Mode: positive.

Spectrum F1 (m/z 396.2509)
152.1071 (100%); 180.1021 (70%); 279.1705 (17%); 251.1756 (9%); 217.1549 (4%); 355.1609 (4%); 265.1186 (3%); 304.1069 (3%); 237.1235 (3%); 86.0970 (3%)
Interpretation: Low-mass fragments fit 152.1071 C9H14NO+. Ranked ion formulas (unconfirmed): C20H34N3O5+ (score 0.09, explains 87%). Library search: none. RT = 315 s

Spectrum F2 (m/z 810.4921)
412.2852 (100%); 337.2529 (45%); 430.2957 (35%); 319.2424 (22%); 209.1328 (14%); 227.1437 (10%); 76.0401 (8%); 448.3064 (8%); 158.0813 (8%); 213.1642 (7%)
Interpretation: Low-mass fragments fit 158.0813 C7H12NO3+, 76.0401 C2H6NO2+. No formula scored well. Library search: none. RT = 322 s

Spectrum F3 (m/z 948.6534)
412.2849 (100%) "C26H38NO3+"; 430.2956 (56%) "C26H40NO4+"; 466.3168 (49%) "C26H44NO6+"; 337.2527 (43%) "C24H33O+"; 448.3061 (28%) "C26H42NO5+"; 319.2422 (19%) "C24H31+"; 209.1327 (9%) "C16H17+"; 227.1434 (7%) "C16H19O+"; 158.0813 (6%) "C7H12NO3+"; 76.0400 (5%) "C2H6NO2+"
Interpretation: Tentatively glycocholic acid, CC(CCC(=O)NCC(=O)O)C1CCC2C3C(O)CC4CC(O)CCC4(C)C3CC(O)C12C (C26H43NO6, [2M+NH4]+). This ion alone may not settle the call. RT = 321 s

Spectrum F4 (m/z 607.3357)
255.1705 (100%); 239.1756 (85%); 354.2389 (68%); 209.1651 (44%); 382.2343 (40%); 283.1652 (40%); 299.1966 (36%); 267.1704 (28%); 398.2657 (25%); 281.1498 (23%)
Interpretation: No formula scored well. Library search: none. RT = 317 s

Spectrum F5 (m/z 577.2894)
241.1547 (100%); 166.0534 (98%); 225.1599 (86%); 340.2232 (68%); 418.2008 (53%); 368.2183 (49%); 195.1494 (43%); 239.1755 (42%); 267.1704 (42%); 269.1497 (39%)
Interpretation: Ranked ion formulas (unconfirmed): C31H42N2NaO7+ (score 0.11, explains 100%). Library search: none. RT = 311 s

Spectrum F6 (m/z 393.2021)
136.0759 (100%) "C8H10NO+"; 182.0814 (84%) "C9H12NO3+"; 165.0548 (63%) "C9H9O3+"; 184.1334 (21%) "C10H18NO2+"; 123.0444 (9%) "C7H7O2+"; 119.0495 (8%) "C8H7O+"; 147.0442 (7%) "C9H7O2+"; 85.0655 (4%) "C5H9O+"; 91.0547 (4%); 86.0970 (3%)
Interpretation: Likely formula C20H28N2O6 ([M+H]+, ion C20H29N2O6+). RT = 318 s

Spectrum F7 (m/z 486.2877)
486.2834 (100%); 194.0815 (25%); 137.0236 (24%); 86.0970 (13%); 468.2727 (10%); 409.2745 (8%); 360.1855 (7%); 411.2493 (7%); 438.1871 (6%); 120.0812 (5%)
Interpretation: Low-mass fragments fit 120.0812 C8H10N+, 86.0970 C5H12N+. No formula scored well. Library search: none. RT = 312 s

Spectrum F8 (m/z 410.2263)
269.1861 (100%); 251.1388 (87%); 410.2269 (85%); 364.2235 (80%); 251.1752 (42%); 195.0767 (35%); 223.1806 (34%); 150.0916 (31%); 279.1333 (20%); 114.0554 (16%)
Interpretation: Low-mass fragments fit 150.0916 C9H12NO+, 114.0554 C5H8NO2+. No formula scored well. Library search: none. RT = 315 s

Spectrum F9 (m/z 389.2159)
177.0885 (100%) "C7H9N6+"; 207.0991 (48%) "C8H11N6O+"; 283.1516 (11%) "C11H19N6O3+"; 353.2481 (7%); 253.1404 (5%); 371.2576 (4%); 86.0971 (3%); 230.1170 (2%)
Interpretation: Likely formula C15H28N6O6 ([M+H]+, ion C15H29N6O6+). RT = 311 s.
Chance of each structure for C15H28N6O6 [M+H]+: 0.10 COCN(COC)c1nc(N(COC)COC)nc(N2COC(C)OC2)n1; 0.03 COCN(COC)c1nc(N(COC)COC)nc(N(COC)C(C)=O)n1 (in silico); 0.87 other

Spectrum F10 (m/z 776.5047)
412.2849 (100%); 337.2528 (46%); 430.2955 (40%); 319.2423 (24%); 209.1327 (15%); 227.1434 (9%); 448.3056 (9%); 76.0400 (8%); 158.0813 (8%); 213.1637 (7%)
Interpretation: Low-mass fragments fit 158.0813 C7H12NO3+, 76.0400 C2H6NO2+. No formula scored well. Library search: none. RT = 323 s

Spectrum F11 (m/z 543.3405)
241.1548 (100%) "C12H21N2O3+"; 239.1756 (84%) "C13H23N2O2+"; 225.1599 (84%) "C12H21N2O2+"; 384.2494 (75%) "C19H34N3O5+"; 340.2233 (64%) "C17H30N3O4+"; 195.1494 (60%) "C11H19N2O+"; 86.0971 (59%) "C5H12N+"; 267.1706 (50%) "C14H23N2O3+"; 253.1548 (44%) "C13H21N2O3+"; 285.1811 (43%) "C14H25N2O4+"
Interpretation: Tentative composition C26H47N4O8+. RT = 324 s

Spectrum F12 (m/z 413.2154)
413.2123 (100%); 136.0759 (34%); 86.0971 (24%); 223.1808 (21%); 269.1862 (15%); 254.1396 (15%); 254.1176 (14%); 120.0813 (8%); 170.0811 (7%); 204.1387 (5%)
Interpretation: Low-mass fragments fit 170.0811 C8H12NO3+, 136.0759 C8H10NO+, 120.0813 C8H10N+, 86.0971 C5H12N+. No formula scored well. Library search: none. RT = 312 s

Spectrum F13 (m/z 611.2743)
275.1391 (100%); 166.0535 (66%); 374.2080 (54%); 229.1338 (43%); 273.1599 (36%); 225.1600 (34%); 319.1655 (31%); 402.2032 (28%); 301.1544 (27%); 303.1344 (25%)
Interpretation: No formula scored well. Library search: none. RT = 314 s

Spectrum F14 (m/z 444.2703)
285.1813 (100%) "C14H25N2O4+"; 299.1969 (37%) "C15H27N2O4+"; 239.1757 (17%) "C13H23N2O2+"; 444.2714 (10%) "C21H38N3O7+ precursor"; 86.0971 (10%) "C5H12N+"; 241.1550 (10%) "C12H21N2O3+"; 140.1071 (8%) "C8H14NO+"; 169.1337 (7%) "C9H17N2O+"; 194.0817 (7%) "C10H12NO3+"; 253.1911 (6%) "C14H25N2O2+"
Interpretation: Likely formula C21H37N3O7 ([M+H]+, ion C21H38N3O7+). Likely class: Carboxylic acids and derivatives. RT = 319 s

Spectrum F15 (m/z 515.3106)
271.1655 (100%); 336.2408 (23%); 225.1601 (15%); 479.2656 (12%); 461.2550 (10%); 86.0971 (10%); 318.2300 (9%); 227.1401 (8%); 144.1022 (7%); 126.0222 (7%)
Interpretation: Low-mass fragments fit 144.1022 C7H14NO2+, 86.0971 C5H12N+. No formula scored well. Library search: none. RT = 324 s

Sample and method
Sample origin: Alteromonas
Instrument: Q Exactive
Run details: medium: iron-free medium; extract: PPL SPE, not acidified; genotype: wild type
Dataset: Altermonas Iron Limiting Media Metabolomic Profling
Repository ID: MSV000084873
